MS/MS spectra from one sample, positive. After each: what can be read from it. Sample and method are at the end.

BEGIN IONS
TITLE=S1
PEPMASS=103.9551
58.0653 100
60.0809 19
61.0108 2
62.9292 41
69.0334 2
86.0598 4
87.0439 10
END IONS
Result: Unknown. tR 2.8 min.

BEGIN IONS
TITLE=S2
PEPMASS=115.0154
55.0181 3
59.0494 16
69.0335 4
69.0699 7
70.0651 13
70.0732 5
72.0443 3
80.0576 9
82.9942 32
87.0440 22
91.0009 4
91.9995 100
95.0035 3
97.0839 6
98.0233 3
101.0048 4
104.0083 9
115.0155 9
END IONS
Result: Unassigned. tR 2.9 min.

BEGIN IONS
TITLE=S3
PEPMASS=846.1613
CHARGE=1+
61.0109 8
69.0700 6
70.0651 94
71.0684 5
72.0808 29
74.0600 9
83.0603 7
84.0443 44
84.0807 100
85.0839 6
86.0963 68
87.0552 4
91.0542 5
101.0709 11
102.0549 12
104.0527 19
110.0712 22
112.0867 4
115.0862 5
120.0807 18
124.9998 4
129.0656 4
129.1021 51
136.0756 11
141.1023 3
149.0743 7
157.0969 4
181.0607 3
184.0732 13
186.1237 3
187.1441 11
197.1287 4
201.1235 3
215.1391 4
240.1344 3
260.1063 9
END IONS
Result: By mass alone: 136.0756 C8H10NO+, 129.1021 C6H13N2O+, 120.0807 C8H10N+, 110.0712 C5H8N3+, 102.0549 C4H8NO2+, 101.0709 C4H9N2O+, 86.0963 C5H12N+, 84.0807 C5H10N+, 84.0443 C4H6NO+, 83.0603 C4H7N2+, 74.0600 C3H8NO+, 72.0808 C4H10N+, 70.0651 C4H8N+, 69.0700 C5H9+. tR 2.9 min.

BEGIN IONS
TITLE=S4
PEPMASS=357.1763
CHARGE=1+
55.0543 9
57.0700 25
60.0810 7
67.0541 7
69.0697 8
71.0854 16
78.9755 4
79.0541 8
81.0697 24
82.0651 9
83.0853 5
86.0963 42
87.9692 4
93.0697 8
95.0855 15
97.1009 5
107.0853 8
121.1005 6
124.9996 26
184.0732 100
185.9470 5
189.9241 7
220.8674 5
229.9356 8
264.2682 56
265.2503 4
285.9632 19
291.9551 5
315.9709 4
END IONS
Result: By mass alone: 121.1005 C9H13+, 107.0853 C8H11+, 95.0855 C7H11+, 93.0697 C7H9+, 86.0963 C5H12N+, 82.0651 C5H8N+, 81.0697 C6H9+, 79.0541 C6H7+, 71.0854 C5H11+, 69.0697 C5H9+, 67.0541 C5H7+, 60.0810 C3H10N+, 57.0700 C4H9+, 55.0543 C4H7+. tR 2.9 min.

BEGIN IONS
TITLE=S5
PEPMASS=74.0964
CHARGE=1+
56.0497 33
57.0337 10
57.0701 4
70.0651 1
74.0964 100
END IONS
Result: Tentative composition C4H12N+. tR 3.0 min.

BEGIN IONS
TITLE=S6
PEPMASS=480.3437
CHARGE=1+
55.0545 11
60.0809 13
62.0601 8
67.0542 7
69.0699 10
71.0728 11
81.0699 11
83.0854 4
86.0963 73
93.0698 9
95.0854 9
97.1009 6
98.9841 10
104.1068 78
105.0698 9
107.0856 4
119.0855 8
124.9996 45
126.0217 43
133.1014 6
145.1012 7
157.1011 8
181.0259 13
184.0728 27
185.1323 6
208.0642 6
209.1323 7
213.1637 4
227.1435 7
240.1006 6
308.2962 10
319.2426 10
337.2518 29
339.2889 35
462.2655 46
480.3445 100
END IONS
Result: Probably LPC O-16:1, C24H50NO6P, as [M+H]+. A better scan would help confirm this. tR 3.0 min.
Peak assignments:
- m/z 55.0545 C4H7+
- m/z 60.0809 C3H10N+
- m/z 62.0601 C2H8NO+
- m/z 67.0542 C5H7+
- m/z 69.0699 C5H9+
- m/z 81.0699 C6H9+
- m/z 83.0854 C6H11+
- m/z 86.0963 C5H12N+
- m/z 93.0698 C7H9+
- m/z 95.0854 C7H11+
- m/z 97.1009 C7H13+
- m/z 98.9841 H4O4P+
- m/z 104.1068 C5H14NO+
- m/z 105.0698 C8H9+
- m/z 107.0856 C8H11+
- m/z 119.0855 C9H11+
- m/z 124.9996 C2H6O4P+
- m/z 133.1014 C10H13+
- m/z 145.1012 C11H13+
- m/z 157.1011 C12H13+
- m/z 181.0259 C5H10O5P+
- m/z 184.0728 C5H15NO4P+
- m/z 185.1323 C14H17+
- m/z 209.1323 C16H17+
- m/z 213.1637 C16H21+
- m/z 227.1435 C16H19O+
- m/z 339.2889 C21H39O3+
- m/z 480.3445 C24H51NO6P+ precursor

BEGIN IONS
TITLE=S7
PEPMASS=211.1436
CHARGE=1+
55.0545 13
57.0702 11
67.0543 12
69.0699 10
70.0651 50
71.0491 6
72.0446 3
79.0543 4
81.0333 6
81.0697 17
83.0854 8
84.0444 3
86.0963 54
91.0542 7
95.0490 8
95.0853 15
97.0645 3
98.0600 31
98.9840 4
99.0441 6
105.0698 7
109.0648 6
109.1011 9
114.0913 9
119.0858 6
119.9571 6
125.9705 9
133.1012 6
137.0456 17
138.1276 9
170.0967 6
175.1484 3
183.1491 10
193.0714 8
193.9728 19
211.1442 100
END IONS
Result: Likely Cyclo(proline-leucine), CC(C)CC1NC(=O)C2CCCN2C1=O or a close isomer (C11H18N2O2, [M+H]+). Likely class: Carboxylic acids and derivatives. tR 3.0 min.
Peak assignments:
- m/z 55.0545 C4H7+
- m/z 57.0702 C4H9+
- m/z 67.0543 C5H7+
- m/z 69.0699 C5H9+
- m/z 70.0651 C4H8N+
- m/z 71.0491 C4H7O+
- m/z 72.0446 C3H6NO+
- m/z 79.0543 C6H7+
- m/z 81.0333 C5H5O+
- m/z 81.0697 C6H9+
- m/z 83.0854 C6H11+
- m/z 84.0444 C4H6NO+
- m/z 86.0963 C5H12N+
- m/z 91.0542 C7H7+
- m/z 95.0490 C6H7O+
- m/z 95.0853 C7H11+
- m/z 97.0645 C6H9O+
- m/z 98.0600 C5H8NO+
- m/z 99.0441 C5H7O2+
- m/z 105.0698 C8H9+
- m/z 109.0648 C7H9O+
- m/z 109.1011 C8H13+
- m/z 114.0913 C6H12NO+
- m/z 119.0858 C9H11+
- m/z 133.1012 C10H13+
- m/z 138.1276 C9H16N+
- m/z 183.1491 C10H19N2O+
- m/z 211.1442 C11H19N2O2+ precursor
Candidates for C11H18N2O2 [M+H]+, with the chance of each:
- Cyclo(proline-leucine), CC(C)CC1NC(=O)C2CCCN2C1=O, p=35%
- none of these, p=65%

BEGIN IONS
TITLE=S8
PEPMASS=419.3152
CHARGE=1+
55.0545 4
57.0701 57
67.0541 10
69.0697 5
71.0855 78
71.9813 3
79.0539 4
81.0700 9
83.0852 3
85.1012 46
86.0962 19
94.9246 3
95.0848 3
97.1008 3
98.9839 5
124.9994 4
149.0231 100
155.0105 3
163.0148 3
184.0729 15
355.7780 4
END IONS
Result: By mass alone: 86.0962 C5H12N+, 85.1012 C6H13+, 81.0700 C6H9+, 71.0855 C5H11+, 69.0697 C5H9+, 67.0541 C5H7+, 57.0701 C4H9+. tR 3.0 min.

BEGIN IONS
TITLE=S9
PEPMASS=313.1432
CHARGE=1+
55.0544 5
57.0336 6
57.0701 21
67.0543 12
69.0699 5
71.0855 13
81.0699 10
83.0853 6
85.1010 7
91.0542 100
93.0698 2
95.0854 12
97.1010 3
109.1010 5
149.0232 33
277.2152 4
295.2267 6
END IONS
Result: Likely Benzyl butyl phthalate, CCCCOC(=O)c1ccccc1C(=O)OCc1ccccc1 or a close isomer (C19H20O4, [M+H]+). Likely class: Benzene and substituted derivatives. tR 3.1 min.
Peak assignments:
- m/z 55.0544 C4H7+
- m/z 57.0336 C3H5O+
- m/z 57.0701 C4H9+
- m/z 67.0543 C5H7+
- m/z 69.0699 C5H9+
- m/z 71.0855 C5H11+
- m/z 81.0699 C6H9+
- m/z 83.0853 C6H11+
- m/z 85.1010 C6H13+
- m/z 91.0542 C7H7+
- m/z 95.0854 C7H11+
- m/z 109.1010 C8H13+
- m/z 149.0232 C8H5O3+
Candidates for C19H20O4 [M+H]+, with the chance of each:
- Benzyl butyl phthalate, CCCCOC(=O)c1ccccc1C(=O)OCc1ccccc1, p=36%
- none of these, p=64%

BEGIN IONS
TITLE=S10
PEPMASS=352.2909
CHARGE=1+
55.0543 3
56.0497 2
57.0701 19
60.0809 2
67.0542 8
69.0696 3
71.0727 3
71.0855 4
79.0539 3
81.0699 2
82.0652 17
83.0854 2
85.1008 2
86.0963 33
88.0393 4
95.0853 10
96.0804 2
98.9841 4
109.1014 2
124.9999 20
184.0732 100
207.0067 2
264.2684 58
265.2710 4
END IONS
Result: By mass alone: 95.0853 C7H11+, 86.0963 C5H12N+, 82.0652 C5H8N+, 67.0542 C5H7+, 57.0701 C4H9+. tR 3.1 min.

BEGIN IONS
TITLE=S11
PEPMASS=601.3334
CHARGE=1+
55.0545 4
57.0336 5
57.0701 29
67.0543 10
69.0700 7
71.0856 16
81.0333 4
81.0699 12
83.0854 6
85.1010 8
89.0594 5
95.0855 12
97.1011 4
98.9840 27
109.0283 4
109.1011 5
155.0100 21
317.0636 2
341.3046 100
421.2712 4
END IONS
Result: Tentatively the lipid LPI 18:0 (C27H53O12P, [M+H]+). tR 3.1 min.
Peak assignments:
- m/z 57.0336 C3H5O+
- m/z 57.0701 C4H9+
- m/z 67.0543 C5H7+
- m/z 69.0700 C5H9+
- m/z 71.0856 C5H11+
- m/z 81.0333 C5H5O+
- m/z 81.0699 C6H9+
- m/z 83.0854 C6H11+
- m/z 85.1010 C6H13+
- m/z 89.0594 C4H9O2+
- m/z 95.0855 C7H11+
- m/z 98.9840 H4O4P+
- m/z 109.0283 C6H5O2+
- m/z 109.1011 C8H13+
- m/z 155.0100 C3H8O5P+
- m/z 341.3046 C21H41O3+
- m/z 421.2712 C21H42O6P+

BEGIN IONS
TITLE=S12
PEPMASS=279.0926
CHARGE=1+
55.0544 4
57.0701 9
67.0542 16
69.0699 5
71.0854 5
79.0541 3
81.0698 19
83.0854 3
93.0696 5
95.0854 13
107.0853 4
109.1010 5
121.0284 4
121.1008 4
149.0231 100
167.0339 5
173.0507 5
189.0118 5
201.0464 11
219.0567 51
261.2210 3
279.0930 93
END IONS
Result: Tentative composition C18H16OP+. tR 3.1 min.

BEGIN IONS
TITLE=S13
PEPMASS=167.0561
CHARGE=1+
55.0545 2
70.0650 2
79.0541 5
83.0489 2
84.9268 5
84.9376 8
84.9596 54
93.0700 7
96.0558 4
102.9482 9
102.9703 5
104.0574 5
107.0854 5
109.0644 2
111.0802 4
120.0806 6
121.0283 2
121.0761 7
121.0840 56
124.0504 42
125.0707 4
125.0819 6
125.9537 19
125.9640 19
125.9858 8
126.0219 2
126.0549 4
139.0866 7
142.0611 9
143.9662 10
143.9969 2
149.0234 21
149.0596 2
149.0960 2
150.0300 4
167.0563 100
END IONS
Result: Tentative composition C6H7N4O2+. tR 3.2 min.

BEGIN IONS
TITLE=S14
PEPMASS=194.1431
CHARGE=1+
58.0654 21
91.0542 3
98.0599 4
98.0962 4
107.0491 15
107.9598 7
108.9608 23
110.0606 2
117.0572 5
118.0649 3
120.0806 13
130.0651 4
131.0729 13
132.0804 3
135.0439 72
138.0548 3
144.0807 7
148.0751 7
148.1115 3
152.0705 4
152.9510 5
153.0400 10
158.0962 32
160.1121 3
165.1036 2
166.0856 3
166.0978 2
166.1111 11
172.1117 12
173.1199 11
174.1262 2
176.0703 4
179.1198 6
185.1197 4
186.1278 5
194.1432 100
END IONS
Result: Losses from the precursor: C2H4 to 166.1111. By mass alone: 120.0806 C8H10N+, 58.0654 C3H8N+. tR 3.2 min.

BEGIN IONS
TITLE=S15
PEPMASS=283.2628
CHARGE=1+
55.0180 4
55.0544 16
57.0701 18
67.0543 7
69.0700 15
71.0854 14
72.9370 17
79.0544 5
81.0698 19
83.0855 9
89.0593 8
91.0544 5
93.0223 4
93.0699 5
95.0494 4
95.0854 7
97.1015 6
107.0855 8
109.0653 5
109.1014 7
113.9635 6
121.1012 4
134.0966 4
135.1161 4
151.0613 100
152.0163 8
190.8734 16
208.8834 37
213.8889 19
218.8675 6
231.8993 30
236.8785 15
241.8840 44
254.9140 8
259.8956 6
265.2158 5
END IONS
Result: By mass alone: 109.1014 C8H13+, 97.1015 C7H13+, 95.0854 C7H11+, 89.0593 C4H9O2+, 83.0855 C6H11+, 81.0698 C6H9+, 71.0854 C5H11+, 69.0700 C5H9+, 67.0543 C5H7+, 57.0701 C4H9+, 55.0544 C4H7+. tR 3.6 min.

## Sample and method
Acquired on: Q Exactive
Study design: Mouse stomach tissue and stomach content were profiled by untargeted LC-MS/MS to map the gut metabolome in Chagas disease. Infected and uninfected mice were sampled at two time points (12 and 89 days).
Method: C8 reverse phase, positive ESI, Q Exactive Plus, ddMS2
Run type: blank
Title: Mice GIMap Stomach Positive
Repository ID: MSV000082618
